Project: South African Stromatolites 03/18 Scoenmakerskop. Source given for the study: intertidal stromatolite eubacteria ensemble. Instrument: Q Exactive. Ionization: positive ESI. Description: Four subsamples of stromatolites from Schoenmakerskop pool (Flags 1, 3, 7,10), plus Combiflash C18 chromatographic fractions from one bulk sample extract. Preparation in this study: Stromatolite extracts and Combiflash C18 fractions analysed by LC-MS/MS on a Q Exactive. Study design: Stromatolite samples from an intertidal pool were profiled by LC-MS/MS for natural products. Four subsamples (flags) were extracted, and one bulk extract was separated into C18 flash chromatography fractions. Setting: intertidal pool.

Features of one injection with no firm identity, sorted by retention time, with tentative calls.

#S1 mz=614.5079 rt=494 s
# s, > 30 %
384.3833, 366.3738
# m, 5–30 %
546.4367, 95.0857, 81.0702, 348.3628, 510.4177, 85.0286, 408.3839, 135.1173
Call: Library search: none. No confident formula. Low-mass fragments fit 135.1173 C10H15+, 95.0857 C7H11+, 85.0286 C4H5O2+, 81.0702 C6H9+.

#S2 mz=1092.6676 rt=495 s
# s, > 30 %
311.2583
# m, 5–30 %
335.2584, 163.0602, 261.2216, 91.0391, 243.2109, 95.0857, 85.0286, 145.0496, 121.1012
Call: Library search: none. No confident formula. Low-mass fragments fit 121.1012 C9H13+, 95.0857 C7H11+, 91.0391 C3H7O3+, 85.0286 C4H5O2+.

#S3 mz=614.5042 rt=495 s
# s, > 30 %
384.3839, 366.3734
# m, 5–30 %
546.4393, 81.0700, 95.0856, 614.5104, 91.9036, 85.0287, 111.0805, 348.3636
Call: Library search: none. No confident formula. Low-mass fragments fit 111.0805 C7H11O+, 95.0856 C7H11+, 85.0287 C4H5O2+, 81.0700 C6H9+.

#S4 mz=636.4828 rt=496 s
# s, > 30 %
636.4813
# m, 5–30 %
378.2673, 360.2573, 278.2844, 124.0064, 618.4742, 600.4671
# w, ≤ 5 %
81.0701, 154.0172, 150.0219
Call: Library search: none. No confident formula. Neutral losses: H2O to 618.4742. Low-mass fragments fit 81.0701 C6H9+.

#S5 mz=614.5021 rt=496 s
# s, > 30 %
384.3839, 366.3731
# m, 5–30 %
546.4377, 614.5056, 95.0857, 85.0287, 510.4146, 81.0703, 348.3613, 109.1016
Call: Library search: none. Candidate ion formulas, none certain: C35H68NO7+ 0.32. Neutral losses: C5H8 to 546.4377. Low-mass fragments fit 109.1016 C8H13+, 95.0857 C7H11+, 85.0287 C4H5O2+, 81.0703 C6H9+.

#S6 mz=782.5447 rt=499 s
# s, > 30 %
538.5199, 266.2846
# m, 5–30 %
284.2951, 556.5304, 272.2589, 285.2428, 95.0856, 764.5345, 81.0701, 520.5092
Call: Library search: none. No confident formula. Low-mass fragments fit 95.0856 C7H11+, 81.0701 C6H9+.

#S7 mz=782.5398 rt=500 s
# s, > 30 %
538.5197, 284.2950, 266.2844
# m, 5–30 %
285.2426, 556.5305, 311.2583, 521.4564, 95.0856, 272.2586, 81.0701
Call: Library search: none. No confident formula. Low-mass fragments fit 95.0856 C7H11+, 81.0701 C6H9+.

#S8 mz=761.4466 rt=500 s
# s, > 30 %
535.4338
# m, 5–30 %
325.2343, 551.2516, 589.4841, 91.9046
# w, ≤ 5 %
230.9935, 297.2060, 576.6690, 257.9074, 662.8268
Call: Probably SQDG 28:0, C37H70O12S, as [M+Na]+.
Assigned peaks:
m/z 325.2343 C17H34NaO4+

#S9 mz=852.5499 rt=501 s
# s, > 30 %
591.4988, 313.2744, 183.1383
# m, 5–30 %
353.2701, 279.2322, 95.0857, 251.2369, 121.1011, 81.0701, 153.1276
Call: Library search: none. No confident formula. Low-mass fragments fit 153.1276 C10H17O+, 121.1011 C9H13+, 95.0857 C7H11+, 81.0701 C6H9+.

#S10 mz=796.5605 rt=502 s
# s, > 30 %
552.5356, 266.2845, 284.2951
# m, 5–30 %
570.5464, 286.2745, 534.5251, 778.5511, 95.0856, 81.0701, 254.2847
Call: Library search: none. No confident formula. Low-mass fragments fit 95.0856 C7H11+, 81.0701 C6H9+.

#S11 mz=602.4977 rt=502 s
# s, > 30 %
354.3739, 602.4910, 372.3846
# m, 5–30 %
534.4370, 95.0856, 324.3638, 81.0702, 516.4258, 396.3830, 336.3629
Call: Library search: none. Candidate ion formulas, none certain: C38H68NO2S+ 0.60; C34H68NO7+ 0.40. Top candidate: [M+H]+ of C38H67NO2S. Assuming C38H68NO2S+: assigned ions: 534.4370 C33H60NO2S+, 516.4258 C33H58NOS+, 396.3830 C25H50NO2+, 372.3846 C23H50NO2+, 354.3739 C23H48NO+, 336.3629 C23H46N+, 324.3638 C22H46N+, 95.0856 C7H11+, 81.0702 C6H9+. Neutral losses: C5H8 to 534.4370.

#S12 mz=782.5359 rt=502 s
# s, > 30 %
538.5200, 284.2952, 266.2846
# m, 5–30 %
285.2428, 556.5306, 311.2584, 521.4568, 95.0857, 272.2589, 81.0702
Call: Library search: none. No confident formula. Low-mass fragments fit 95.0857 C7H11+, 81.0702 C6H9+.

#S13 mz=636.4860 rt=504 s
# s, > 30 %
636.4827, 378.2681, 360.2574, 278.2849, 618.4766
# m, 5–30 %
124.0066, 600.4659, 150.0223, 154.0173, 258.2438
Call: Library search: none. Candidate ion formulas, none certain: C34H70NO7S+ 0.76. Top candidate: [M+H]+ of C34H69NO7S. Assuming C34H70NO7S+: fragment formulas: 618.4766 C34H68NO6S+, 600.4659 C34H66NO5S+, 378.2681 C19H40NO4S+, 360.2574 C19H38NO3S+, 278.2849 C19H36N+, 258.2438 C15H32NO2+, 154.0173 C3H8NO4S+, 150.0223 C4H8NO3S+, 124.0066 C2H6NO3S+. Neutral losses: H2O to 618.4766, 2 H2O to 600.4659.

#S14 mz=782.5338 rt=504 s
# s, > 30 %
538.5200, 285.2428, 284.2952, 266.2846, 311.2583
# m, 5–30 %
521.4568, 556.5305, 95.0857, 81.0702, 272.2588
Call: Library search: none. No confident formula. Low-mass fragments fit 95.0857 C7H11+, 81.0702 C6H9+.

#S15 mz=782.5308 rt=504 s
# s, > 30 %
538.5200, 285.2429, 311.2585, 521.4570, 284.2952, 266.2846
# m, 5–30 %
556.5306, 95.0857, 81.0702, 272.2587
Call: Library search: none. No confident formula. Low-mass fragments fit 95.0857 C7H11+, 81.0702 C6H9+.

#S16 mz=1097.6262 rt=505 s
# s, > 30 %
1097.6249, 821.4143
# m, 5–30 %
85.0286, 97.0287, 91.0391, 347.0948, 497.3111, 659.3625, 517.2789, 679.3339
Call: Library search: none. No confident formula. Low-mass fragments fit 97.0287 C5H5O2+, 91.0391 C3H7O3+, 85.0286 C4H5O2+.

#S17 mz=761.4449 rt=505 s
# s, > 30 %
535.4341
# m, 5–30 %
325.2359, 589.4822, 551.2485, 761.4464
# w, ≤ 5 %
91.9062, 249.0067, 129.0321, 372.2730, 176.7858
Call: Probably SQDG 28:0, C37H70O12S, as [M+Na]+.
Assigned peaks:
m/z 761.4464 precursor
m/z 589.4822 C35H66NaO5+
m/z 551.2485 C23H44NaO11S+
m/z 325.2359 C17H34NaO4+

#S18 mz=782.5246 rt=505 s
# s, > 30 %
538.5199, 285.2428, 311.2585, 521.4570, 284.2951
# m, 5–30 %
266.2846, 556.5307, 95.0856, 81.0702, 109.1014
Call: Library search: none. No confident formula. Low-mass fragments fit 109.1014 C8H13+, 95.0856 C7H11+, 81.0702 C6H9+.

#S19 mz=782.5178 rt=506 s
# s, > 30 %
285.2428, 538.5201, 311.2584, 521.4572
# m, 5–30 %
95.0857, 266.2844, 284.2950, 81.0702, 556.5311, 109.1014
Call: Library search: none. No confident formula. Low-mass fragments fit 109.1014 C8H13+, 95.0857 C7H11+, 81.0702 C6H9+.

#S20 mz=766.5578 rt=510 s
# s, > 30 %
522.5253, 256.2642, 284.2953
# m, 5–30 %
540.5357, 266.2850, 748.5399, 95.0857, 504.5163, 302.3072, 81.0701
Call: Best ion formula, uncertain: C40H81NO10P+. Class: Glycerophospholipids. This scan alone may not settle the call.
Assigned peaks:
m/z 540.5357 C34H70NO3+
m/z 522.5253 C34H68NO2+
m/z 504.5163 C34H66NO+
m/z 302.3072 C18H40NO2+
m/z 284.2953 C18H38NO+
m/z 266.2850 C18H36N+
m/z 256.2642 C16H34NO+
m/z 95.0857 C7H11+
m/z 81.0701 C6H9+

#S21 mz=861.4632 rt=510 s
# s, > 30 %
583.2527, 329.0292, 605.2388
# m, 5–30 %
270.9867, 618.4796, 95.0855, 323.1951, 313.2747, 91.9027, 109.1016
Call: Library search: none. No confident formula. Low-mass fragments fit 109.1016 C8H13+, 95.0855 C7H11+.

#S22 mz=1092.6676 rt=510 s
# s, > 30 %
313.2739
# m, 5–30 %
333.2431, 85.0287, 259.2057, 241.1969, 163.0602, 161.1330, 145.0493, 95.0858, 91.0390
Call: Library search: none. No confident formula. Low-mass fragments fit 161.1330 C12H17+, 95.0858 C7H11+, 91.0390 C3H7O3+, 85.0287 C4H5O2+.

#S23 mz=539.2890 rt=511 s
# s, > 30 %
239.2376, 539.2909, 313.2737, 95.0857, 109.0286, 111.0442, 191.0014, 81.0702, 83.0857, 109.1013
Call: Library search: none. Candidate ion formulas, none certain: C25H47O10S+ 0.11. Low-mass fragments fit 111.0442 C6H7O2+, 109.1013 C8H13+, 109.0286 C6H5O2+, 95.0857 C7H11+, 83.0857 C6H11+, 81.0702 C6H9+.

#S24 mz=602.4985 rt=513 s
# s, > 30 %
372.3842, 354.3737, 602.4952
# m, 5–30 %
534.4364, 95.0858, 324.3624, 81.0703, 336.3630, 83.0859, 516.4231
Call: Best ion formula, uncertain: C34H68NO7+.
Assigned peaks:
m/z 602.4952 precursor
m/z 534.4364 C29H60NO7+ loss of C5H8
m/z 372.3842 C23H50NO2+
m/z 354.3737 C23H48NO+
m/z 336.3630 C23H46N+
m/z 324.3624 C22H46N+
m/z 95.0858 C7H11+
m/z 83.0859 C6H11+
m/z 81.0703 C6H9+

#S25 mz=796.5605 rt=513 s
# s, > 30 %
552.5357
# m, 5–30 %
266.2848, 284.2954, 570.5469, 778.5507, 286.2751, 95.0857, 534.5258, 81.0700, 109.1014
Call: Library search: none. No confident formula. Neutral losses: H2O to 778.5507. Low-mass fragments fit 109.1014 C8H13+, 95.0857 C7H11+, 81.0700 C6H9+.

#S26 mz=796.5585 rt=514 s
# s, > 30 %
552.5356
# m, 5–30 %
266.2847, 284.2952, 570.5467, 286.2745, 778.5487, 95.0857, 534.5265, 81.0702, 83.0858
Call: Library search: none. No confident formula. Neutral losses: H2O to 778.5487. Low-mass fragments fit 95.0857 C7H11+, 83.0858 C6H11+, 81.0702 C6H9+.

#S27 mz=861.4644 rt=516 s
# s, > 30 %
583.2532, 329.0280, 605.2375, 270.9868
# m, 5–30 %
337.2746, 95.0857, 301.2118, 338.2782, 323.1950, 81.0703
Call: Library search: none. No confident formula. Low-mass fragments fit 95.0857 C7H11+, 81.0703 C6H9+.

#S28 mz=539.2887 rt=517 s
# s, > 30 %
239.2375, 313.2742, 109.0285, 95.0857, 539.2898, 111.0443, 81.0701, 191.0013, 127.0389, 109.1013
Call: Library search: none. Candidate ion formulas, none certain: C25H47O10S+ 0.12. Low-mass fragments fit 111.0443 C6H7O2+, 109.1013 C8H13+, 109.0285 C6H5O2+, 95.0857 C7H11+, 81.0701 C6H9+.

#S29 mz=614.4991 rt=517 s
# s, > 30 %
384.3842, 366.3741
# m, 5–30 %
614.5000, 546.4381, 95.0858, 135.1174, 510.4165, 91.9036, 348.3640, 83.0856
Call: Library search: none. Candidate ion formulas, none certain: C35H68NO7+ 0.74. Assuming C35H68NO7+: main product ions: 546.4381 C30H60NO7+, 510.4165 C30H56NO5+, 384.3842 C24H50NO2+, 366.3741 C24H48NO+, 348.3640 C24H46N+, 135.1174 C10H15+, 95.0858 C7H11+, 83.0856 C6H11+. Neutral losses: C5H8 to 546.4381.

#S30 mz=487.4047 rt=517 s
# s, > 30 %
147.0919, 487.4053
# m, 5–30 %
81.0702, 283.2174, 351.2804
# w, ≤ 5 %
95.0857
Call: Likely formula C34H51N2 ([M]+, ion C34H51N2+).
Possible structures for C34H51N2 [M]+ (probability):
CC(C)=CCCC(C)=CCCC(C)=CCn1c[n+](CC=C(C)CCC=C(C)C)c2cc(C)c(C)cc21 (in silico) (0.15)
not listed (0.85)
Assigned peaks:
m/z 487.4053 precursor
m/z 351.2804 C24H35N2+
m/z 283.2174 C19H27N2+
m/z 147.0919 C9H11N2+
m/z 81.0702 C6H9+

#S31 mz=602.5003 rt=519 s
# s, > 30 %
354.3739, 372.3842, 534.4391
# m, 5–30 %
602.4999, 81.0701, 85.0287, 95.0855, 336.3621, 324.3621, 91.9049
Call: Best ion formula, uncertain: C34H68NO7+.
Assigned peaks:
m/z 602.4999 precursor
m/z 534.4391 C29H60NO7+ loss of C5H8
m/z 372.3842 C23H50NO2+
m/z 354.3739 C23H48NO+
m/z 336.3621 C23H46N+
m/z 324.3621 C22H46N+
m/z 95.0855 C7H11+
m/z 85.0287 C4H5O2+
m/z 81.0701 C6H9+

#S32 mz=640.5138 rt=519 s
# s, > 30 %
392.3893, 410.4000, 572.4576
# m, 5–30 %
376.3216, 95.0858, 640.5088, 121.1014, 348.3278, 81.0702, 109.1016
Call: Best ion formula, uncertain: C37H70NO7+.
Assigned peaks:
m/z 640.5088 precursor
m/z 410.4000 C26H52NO2+
m/z 392.3893 C26H50NO+
m/z 376.3216 C24H42NO2+
m/z 348.3278 C23H42NO+
m/z 121.1014 C9H13+
m/z 109.1016 C8H13+
m/z 95.0858 C7H11+
m/z 81.0702 C6H9+

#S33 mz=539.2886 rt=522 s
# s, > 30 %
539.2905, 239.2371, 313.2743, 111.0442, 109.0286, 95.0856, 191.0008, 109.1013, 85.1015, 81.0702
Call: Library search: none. Candidate ion formulas, none certain: C25H47O10S+ 0.12. Low-mass fragments fit 111.0442 C6H7O2+, 109.1013 C8H13+, 109.0286 C6H5O2+, 95.0856 C7H11+, 85.1015 C6H13+, 81.0702 C6H9+.

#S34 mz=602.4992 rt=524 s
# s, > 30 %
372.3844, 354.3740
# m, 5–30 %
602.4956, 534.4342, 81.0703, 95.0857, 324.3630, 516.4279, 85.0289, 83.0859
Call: Best ion formula, uncertain: C34H68NO7+.
Assigned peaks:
m/z 602.4956 precursor
m/z 516.4279 C29H58NO6+ loss of C5H10O
m/z 372.3844 C23H50NO2+
m/z 354.3740 C23H48NO+
m/z 324.3630 C22H46N+
m/z 95.0857 C7H11+
m/z 85.0289 C4H5O2+
m/z 83.0859 C6H11+
m/z 81.0703 C6H9+
